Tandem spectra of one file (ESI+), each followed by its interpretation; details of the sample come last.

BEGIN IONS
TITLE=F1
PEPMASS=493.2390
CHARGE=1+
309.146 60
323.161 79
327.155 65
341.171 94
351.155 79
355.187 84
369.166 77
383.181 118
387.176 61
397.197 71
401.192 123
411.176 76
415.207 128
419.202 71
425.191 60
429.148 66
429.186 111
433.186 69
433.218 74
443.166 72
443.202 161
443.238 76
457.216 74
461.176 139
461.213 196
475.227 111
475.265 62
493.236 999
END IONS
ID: Neutral losses: H2O to 475.227, CH4O to 461.213, C2H4O2 to 433.218. RT = 504 s

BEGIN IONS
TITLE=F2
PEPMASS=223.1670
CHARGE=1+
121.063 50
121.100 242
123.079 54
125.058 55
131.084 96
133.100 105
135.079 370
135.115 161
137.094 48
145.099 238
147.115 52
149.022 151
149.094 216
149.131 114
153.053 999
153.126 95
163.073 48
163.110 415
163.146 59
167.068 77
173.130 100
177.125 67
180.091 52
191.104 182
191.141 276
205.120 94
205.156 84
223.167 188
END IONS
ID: Ion formula C14H23O2+; adduct and structure open. RT = 508 s.
Peaks:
121.063 C8H9O+
121.100 C9H13+
123.079 C8H11O+
125.058 C7H9O2+
133.100 C10H13+
135.079 C9H11O+
135.115 C10H15+
137.094 C9H13O+
145.099 C11H13+
147.115 C11H15+
149.094 C10H13O+
149.131 C11H17+
153.126 C10H17O+
163.110 C11H15O+
163.146 C12H19+
173.130 C13H17+
177.125 C12H17O+
191.141 C13H19O+
205.156 C14H21O+
223.167 C14H23O2+ precursor

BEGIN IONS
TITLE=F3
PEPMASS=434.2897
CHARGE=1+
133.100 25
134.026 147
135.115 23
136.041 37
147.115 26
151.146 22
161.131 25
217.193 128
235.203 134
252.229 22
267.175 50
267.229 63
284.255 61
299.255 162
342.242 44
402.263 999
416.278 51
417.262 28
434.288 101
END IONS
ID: Ion formula probably C22H44NO5S+. RT = 508 s.
Peaks:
134.026 C4H8NO2S+
217.193 C16H25+
235.203 C16H27O+
267.229 C17H31O2+
284.255 C17H34NO2+
299.255 C18H35O3+
342.242 C19H36NO2S+
402.263 C21H40NO4S+
416.278 C22H42NO4S+
434.288 C22H44NO5S+ precursor

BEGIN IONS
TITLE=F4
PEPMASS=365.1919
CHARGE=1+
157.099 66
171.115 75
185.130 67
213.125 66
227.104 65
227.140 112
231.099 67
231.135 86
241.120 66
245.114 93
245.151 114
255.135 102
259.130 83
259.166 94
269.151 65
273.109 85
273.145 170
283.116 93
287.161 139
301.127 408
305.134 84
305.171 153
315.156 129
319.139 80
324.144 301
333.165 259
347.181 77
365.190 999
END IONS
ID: Ion C20H29O6+, likely [M+H]+ of C20H28O6; structure open. This scan alone may not settle the call. RT = 509 s.
Peaks:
157.099 C12H13+
171.115 C13H15+
185.130 C14H17+
213.125 C15H17O+
227.140 C16H19O+
231.099 C14H15O3+
231.135 C15H19O2+
245.114 C15H17O3+
245.151 C16H21O2+
255.135 C17H19O2+
259.130 C16H19O3+
259.166 C17H23O2+
269.151 C18H21O2+
273.145 C17H21O3+
287.161 C18H23O3+
305.134 C17H21O5+
305.171 C18H25O4+
315.156 C19H23O4+
333.165 C19H25O5+
347.181 C20H27O5+
365.190 C20H29O6+ precursor

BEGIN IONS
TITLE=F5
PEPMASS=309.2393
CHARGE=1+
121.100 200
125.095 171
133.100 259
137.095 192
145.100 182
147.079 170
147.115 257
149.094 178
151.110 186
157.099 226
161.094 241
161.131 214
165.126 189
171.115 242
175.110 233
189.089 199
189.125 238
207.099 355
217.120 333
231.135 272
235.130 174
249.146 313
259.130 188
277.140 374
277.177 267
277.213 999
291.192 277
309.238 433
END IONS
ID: Ion formula probably C19H33O3+. RT = 509 s.
Peaks:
121.100 C9H13+
125.095 C8H13O+
133.100 C10H13+
137.095 C9H13O+
145.100 C11H13+
147.079 C10H11O+
147.115 C11H15+
149.094 C10H13O+
151.110 C10H15O+
157.099 C12H13+
161.094 C11H13O+
161.131 C12H17+
165.126 C11H17O+
277.213 C18H29O2+
309.238 C19H33O3+ precursor

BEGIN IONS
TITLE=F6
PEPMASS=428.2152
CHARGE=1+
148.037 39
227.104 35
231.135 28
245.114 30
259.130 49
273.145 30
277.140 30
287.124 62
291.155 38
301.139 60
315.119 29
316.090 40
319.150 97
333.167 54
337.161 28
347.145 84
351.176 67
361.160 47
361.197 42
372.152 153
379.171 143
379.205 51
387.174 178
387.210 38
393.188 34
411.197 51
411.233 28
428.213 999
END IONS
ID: Neutral losses: C4H8 to 372.152. RT = 514 s

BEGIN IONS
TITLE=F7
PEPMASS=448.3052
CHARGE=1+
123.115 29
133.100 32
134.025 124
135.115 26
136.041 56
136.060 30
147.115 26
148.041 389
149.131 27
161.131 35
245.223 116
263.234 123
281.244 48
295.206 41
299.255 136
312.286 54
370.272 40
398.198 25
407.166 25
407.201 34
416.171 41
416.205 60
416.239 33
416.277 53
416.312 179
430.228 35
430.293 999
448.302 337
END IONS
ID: Candidate ion formulas, none certain: C23H46NO5S+ (70% of fragment height). Neutral losses: H2O to 430.293. RT = 515 s

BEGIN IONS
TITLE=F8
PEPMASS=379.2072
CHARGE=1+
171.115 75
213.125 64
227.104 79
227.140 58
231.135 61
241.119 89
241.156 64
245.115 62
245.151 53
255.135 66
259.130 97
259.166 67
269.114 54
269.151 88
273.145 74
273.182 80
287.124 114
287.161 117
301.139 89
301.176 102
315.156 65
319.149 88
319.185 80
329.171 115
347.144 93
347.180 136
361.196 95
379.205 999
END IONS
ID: Ion C21H31O6+, likely [M+H]+ of C21H30O6; structure open. RT = 515 s.
Peaks:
171.115 C13H15+
213.125 C15H17O+
227.140 C16H19O+
231.135 C15H19O2+
241.156 C17H21O+
245.115 C15H17O3+
245.151 C16H21O2+
259.130 C16H19O3+
259.166 C17H23O2+
269.151 C18H21O2+
273.145 C17H21O3+
273.182 C18H25O2+
287.161 C18H23O3+
301.139 C18H21O4+
301.176 C19H25O3+
315.156 C19H23O4+
319.149 C18H23O5+
329.171 C20H25O4+
347.180 C20H27O5+
361.196 C21H29O5+
379.205 C21H31O6+ precursor

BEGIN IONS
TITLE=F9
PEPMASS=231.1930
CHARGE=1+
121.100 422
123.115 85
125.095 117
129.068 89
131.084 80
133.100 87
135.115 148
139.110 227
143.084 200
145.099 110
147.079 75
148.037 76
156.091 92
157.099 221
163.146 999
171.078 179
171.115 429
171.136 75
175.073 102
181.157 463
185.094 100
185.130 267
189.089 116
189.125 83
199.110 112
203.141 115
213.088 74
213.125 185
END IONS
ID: Ion C13H27O3+, likely [M+H]+ of C13H26O3; structure open. RT = 523 s

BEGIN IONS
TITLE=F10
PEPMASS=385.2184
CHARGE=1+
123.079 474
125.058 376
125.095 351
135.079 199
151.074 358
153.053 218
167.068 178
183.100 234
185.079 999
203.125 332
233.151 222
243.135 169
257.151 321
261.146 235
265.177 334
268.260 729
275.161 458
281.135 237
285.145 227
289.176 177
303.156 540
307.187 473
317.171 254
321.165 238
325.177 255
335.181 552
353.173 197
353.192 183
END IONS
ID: Ion C20H33O7+, likely [M+H]+ of C20H32O7; structure open. RT = 526 s.
Peaks:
123.079 C8H11O+
125.058 C7H9O2+
125.095 C8H13O+
135.079 C9H11O+
151.074 C9H11O2+
153.053 C8H9O3+
167.068 C9H11O3+
183.100 C10H15O3+
185.079 C9H13O4+
203.125 C10H19O4+
233.151 C15H21O2+
257.151 C17H21O2+
265.177 C16H25O3+
275.161 C17H23O3+
281.135 C15H21O5+
285.145 C18H21O3+
289.176 C18H25O3+
303.156 C18H23O4+
307.187 C18H27O4+
317.171 C19H25O4+
321.165 C18H25O5+
335.181 C19H27O5+
353.192 C19H29O6+

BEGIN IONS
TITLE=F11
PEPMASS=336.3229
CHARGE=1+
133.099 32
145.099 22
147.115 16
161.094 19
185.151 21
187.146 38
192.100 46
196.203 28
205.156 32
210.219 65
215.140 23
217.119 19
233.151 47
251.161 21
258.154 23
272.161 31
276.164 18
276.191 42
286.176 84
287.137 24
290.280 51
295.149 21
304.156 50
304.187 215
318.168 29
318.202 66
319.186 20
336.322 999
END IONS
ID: Ion formula C22H42NO+; adduct and structure open. This scan alone may not settle the call. RT = 529 s

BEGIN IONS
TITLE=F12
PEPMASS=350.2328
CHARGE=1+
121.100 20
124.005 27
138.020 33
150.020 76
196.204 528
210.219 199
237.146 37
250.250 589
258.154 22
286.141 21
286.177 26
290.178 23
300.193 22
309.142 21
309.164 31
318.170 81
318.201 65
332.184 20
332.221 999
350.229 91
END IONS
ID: Ion C17H36NO4S+, likely [M+H]+ of C17H35NO4S; structure open. RT = 529 s.
Peaks:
150.020 C4H8NO3S+
196.204 C13H26N+
210.219 C14H28N+
250.250 C17H32N+
332.221 C17H34NO3S+
350.229 C17H36NO4S+ precursor

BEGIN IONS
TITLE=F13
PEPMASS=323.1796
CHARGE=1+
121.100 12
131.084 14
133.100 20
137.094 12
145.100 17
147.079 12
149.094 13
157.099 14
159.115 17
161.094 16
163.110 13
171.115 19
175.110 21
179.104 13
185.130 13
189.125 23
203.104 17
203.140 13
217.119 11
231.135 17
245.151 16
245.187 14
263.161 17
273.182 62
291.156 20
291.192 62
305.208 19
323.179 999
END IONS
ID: Ion formula probably C16H28NaO5+. RT = 531 s.
Peaks:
121.100 C9H13+
131.084 C10H11+
133.100 C10H13+
137.094 C9H13O+
145.100 C11H13+
147.079 C10H11O+
149.094 C10H13O+
157.099 C12H13+
159.115 C12H15+
161.094 C11H13O+
163.110 C11H15O+
171.115 C13H15+
175.110 C12H15O+
179.104 C11H15O2+
185.130 C14H17+
189.125 C13H17O+
203.104 C13H15O2+
203.140 C14H19O+
217.119 C14H17O2+
231.135 C15H19O2+
245.151 C16H21O2+
263.161 C16H23O3+
323.179 C16H28NaO5+ precursor

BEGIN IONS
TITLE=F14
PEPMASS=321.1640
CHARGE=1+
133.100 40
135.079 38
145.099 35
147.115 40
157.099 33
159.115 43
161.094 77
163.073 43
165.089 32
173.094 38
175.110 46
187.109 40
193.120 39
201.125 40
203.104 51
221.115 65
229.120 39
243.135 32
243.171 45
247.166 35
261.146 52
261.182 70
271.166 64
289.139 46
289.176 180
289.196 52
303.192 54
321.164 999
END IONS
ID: Ion formula C16H26NaO5+; adduct and structure open. Another ion of the same compound would help confirm this. RT = 533 s.
Peaks:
133.100 C10H13+
135.079 C9H11O+
145.099 C11H13+
147.115 C11H15+
157.099 C12H13+
159.115 C12H15+
161.094 C11H13O+
163.073 C10H11O2+
165.089 C10H13O2+
173.094 C12H13O+
175.110 C12H15O+
187.109 C13H15O+
193.120 C12H17O2+
201.125 C14H17O+
203.104 C13H15O2+
221.115 C13H17O3+
229.120 C15H17O2+
243.135 C16H19O2+
247.166 C16H23O2+
261.146 C16H21O3+
321.164 C16H26NaO5+ precursor

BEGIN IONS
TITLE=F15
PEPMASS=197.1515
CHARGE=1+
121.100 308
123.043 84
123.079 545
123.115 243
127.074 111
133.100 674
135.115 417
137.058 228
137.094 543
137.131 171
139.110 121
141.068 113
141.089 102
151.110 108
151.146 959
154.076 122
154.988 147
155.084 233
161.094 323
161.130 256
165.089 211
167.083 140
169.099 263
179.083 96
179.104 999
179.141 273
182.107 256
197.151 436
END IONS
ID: Ion formula C12H21O2+; adduct and structure open. RT = 533 s.
Peaks:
121.100 C9H13+
123.079 C8H11O+
123.115 C9H15+
127.074 C7H11O2+
133.100 C10H13+
135.115 C10H15+
137.094 C9H13O+
137.131 C10H17+
139.110 C9H15O+
141.089 C8H13O2+
151.110 C10H15O+
151.146 C11H19+
161.130 C12H17+
179.141 C12H19O+
197.151 C12H21O2+ precursor

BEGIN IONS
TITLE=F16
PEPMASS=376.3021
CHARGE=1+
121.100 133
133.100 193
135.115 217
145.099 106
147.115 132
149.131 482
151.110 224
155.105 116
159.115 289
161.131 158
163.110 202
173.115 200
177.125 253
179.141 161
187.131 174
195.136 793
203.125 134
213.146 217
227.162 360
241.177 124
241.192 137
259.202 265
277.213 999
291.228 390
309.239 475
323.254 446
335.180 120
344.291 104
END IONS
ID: Ion C20H42NO5+, likely [M+NH4]+ of C20H38O5; structure open. RT = 535 s.
Peaks:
121.100 C9H13+
133.100 C10H13+
135.115 C10H15+
145.099 C11H13+
147.115 C11H15+
149.131 C11H17+
151.110 C10H15O+
155.105 C9H15O2+
159.115 C12H15+
161.131 C12H17+
163.110 C11H15O+
173.115 C9H17O3+
177.125 C12H17O+
179.141 C12H19O+
187.131 C10H19O3+
195.136 C12H19O2+
203.125 C10H19O4+
259.202 C18H27O+
277.213 C18H29O2+
291.228 C19H31O2+
309.239 C19H33O3+
323.254 C20H35O3+

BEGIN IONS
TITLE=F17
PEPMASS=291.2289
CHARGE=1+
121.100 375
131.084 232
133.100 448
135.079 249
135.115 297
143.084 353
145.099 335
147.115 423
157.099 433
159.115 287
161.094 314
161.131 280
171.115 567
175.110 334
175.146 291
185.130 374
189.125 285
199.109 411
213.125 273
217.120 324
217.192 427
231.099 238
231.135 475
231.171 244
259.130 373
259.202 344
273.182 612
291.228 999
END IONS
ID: Ion formula C19H31O2+; adduct and structure open. RT = 536 s.
Chance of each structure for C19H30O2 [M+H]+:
androst-5-en-3beta,17beta-diol, CC12CCC(O)CC1=CCC1C2CCC2(C)C(O)CCC12: 9%
CC(C)(O)C=CCC1(C2=CCC3C(O)CCCC23C)CC1: 4%
other: 87%
Peaks:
121.100 C9H13+
131.084 C10H11+
133.100 C10H13+
135.079 C9H11O+
135.115 C10H15+
143.084 C11H11+
145.099 C11H13+
147.115 C11H15+
157.099 C12H13+
159.115 C12H15+
161.094 C11H13O+
161.131 C12H17+
175.110 C12H15O+
175.146 C13H19+
189.125 C13H17O+
217.192 C16H25+
231.171 C16H23O+
259.202 C18H27O+
291.228 C19H31O2+ precursor

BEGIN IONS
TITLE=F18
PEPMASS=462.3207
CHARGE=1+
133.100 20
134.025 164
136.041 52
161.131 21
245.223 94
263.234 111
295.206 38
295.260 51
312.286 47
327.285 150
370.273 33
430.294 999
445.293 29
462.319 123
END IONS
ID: Ion C24H48NO5S+, likely [M+H]+ of C24H47NO5S; structure open. RT = 538 s.
Peaks:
134.025 C4H8NO2S+
136.041 C4H10NO2S+
245.223 C18H29+
263.234 C18H31O+
295.260 C19H35O2+
312.286 C19H38NO2+
327.285 C20H39O3+
430.294 C23H44NO4S+
462.319 C24H48NO5S+ precursor

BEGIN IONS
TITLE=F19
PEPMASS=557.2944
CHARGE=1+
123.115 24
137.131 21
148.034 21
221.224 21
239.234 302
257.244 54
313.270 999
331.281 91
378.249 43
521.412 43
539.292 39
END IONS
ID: A weak lead: SQMG 16:0, C25H48O11S, [M+H]+. RT = 538 s.
Peaks:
239.234 C16H31O+
257.244 C16H33O2+
313.270 C19H37O3+
331.281 C19H39O4+

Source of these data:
Mass spectrometer: Orbitrap Fusion
Preparation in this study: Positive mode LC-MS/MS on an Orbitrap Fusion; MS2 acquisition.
Sample metadata: method: positive mode, MS2, Orbitrap Fusion
Study: DOM Interlab-LCMS 2021 - lab20
MassIVE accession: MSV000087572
